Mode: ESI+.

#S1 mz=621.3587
225.1099 : 8 = C10H18NaO4+; 419.2399 : 10; 423.2325 : 27 = C21H36NaO7+ (loss of C11H18O3); 539.9992 : 7; 544.2632 : 8; 558.0289 : 5; 621.3593 : 100 = C32H54NaO10+ (precursor)
Which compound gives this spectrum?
Likely formula C32H54O10 ([M+Na]+, ion C32H54NaO10+). Likely class: Carboxylic acids and derivatives. This scan alone may not settle the call. Estimated probability 0.91. Eluted at 670 s.

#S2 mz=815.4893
167.1081 : 1 = C10H15O2+; 181.1240 : 2 = C11H17O2+; 182.1267 : 1; 185.1183 : 1 = C10H17O3+; 199.1340 : 4 = C11H19O3+; 200.1370 : 1; 200.9531 : 1 = C2HO11+; 213.1505 : 1 = C12H21O3+; 226.9523 : 1; 383.2412 : 1; 405.2234 : 1; 419.2431 : 1; 433.2552 : 1; 617.3600 : 1; 810.5323 : 1; 815.4907 : 100 = C44H72NaO12+ (precursor)
What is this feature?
[M+Na]+ of C44H72O12; a weak lead is CCC1CC2CCC(O2)C(C)C(=O)OC(C)CC2CCC(O2)C(C)C(=O)OC(C(C)C)CC2CCC(O2)C(C)C(=O)OC(CC)CC2CCC(O2)C(C)C(=O)O1 or something close to it. This ion alone may not settle the call. Estimated probability 0.51. Eluted at 795 s.

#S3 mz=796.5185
167.1082 : 15 = C10H15O2+; 181.1235 : 54 = C11H17O2+; 182.1266 : 6; 185.1185 : 27 = C10H17O3+; 186.1213 : 3; 199.1338 : 100 = C11H19O3+; 200.1369 : 9; 213.1492 : 3; 365.2315 : 5; 383.2421 : 22; 384.2449 : 4; 397.2579 : 6; 405.2242 : 3; 419.2393 : 2; 603.3478 : 4; 796.5184 : 19 = C43H74NO12+ (precursor)
Which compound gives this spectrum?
[M+NH4]+ of C43H70O12; a weak lead is CCC1CC2CCC(O2)C(C)C(=O)OC(C)CC2CCC(O2)C(C)C(=O)OC(C(C)C)CC2CCC(O2)C(C)C(=O)OC(C)CC2CCC(O2)C(C)C(=O)O1 or something close to it. Likely class: Macrolides and analogues. Estimated probability 0.52. Eluted at 780 s.
Candidates for C43H70O12 [M+NH4]+, with the chance of each: Trinactin, CCC1CC2CCC(O2)C(C)C(=O)OC(CC)CC2CCC(O2)C(C)C(=O)OC(CC)CC2CCC(O2)C(C)C(=O)OC(C)CC2CCC(O2)C(C)C(=O)O1 (30%) | CCC1CC2CCC(O2)C(C)C(=O)OC(C)CC2CCC(O2)C(C)C(=O)OC(C(C)C)CC2CCC(O2)C(C)C(=O)OC(C)CC2CCC(O2)C(C)C(=O)O1 (30%) | not listed (40%)

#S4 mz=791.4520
167.1072 : 2 = C10H15O2+; 181.1235 : 2 = C11H17O2+; 185.1183 : 4 = C10H17O3+; 369.2257 : 2; 391.2054 : 3; 405.2236 : 2; 409.2189 : 2; 410.2227 : 1; 423.2360 : 3; 593.3318 : 1; 607.3444 : 3; 608.3434 : 3; 747.4689 : 2 = C40H68NaO11+ (loss of CO2); 791.4534 : 100 = C41H68NaO13+ (precursor)
What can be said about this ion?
Likely CCC(O)CC1CCC(C(C)C(=O)OC(C)CC2CCC(C(C)C(=O)OC(C)CC3CCC(C(C)C(=O)OC(C)CC4CCC(C(C)C(=O)O)O4)O3)O2)O1 or a close isomer (C41H68O13, [M+Na]+). Estimated probability 0.81. Eluted at 699 s.
Candidates for C41H68O13 [M+Na]+, with the chance of each: CCC(O)CC1CCC(C(C)C(=O)OC(C)CC2CCC(C(C)C(=O)OC(C)CC3CCC(C(C)C(=O)OC(C)CC4CCC(C(C)C(=O)O)O4)O3)O2)O1 (41%) | CCC(CC1CCC(C(C)C(=O)OC(C)CC2CCC(C(C)C(=O)O)O2)O1)OC(=O)C(C)C1CCC(CC(C)OC(=O)C(C)C2CCC(CC(C)O)O2)O1 (in silico) (8%) | not listed (51%)

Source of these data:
Species: Streptomyces
Mass spectrometer: Bruker maXis ESI Quadrupole TOF
Medium: YPM agar
Extract: methanol, solid phase extraction
Material: agar culture extract
Repository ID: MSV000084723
